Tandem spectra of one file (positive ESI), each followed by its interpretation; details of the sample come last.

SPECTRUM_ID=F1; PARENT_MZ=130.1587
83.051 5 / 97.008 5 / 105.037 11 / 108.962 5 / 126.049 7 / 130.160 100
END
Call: Best ion formula, uncertain: C8H20N+. Retention 1.8 min.

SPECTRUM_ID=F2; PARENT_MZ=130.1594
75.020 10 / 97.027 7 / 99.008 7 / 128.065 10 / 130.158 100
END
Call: Best ion formula, uncertain: C8H20N+. Retention 1.9 min.

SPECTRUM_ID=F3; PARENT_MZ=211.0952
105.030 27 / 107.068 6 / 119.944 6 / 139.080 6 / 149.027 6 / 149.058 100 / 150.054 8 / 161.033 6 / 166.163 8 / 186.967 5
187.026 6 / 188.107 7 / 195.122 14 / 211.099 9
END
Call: Best ion formula, uncertain: C11H15O4+. The call may need more than this one scan. Retention 2.0 min.

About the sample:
MS platform: maXis
Run type: blank
Title: Danone fermentation study
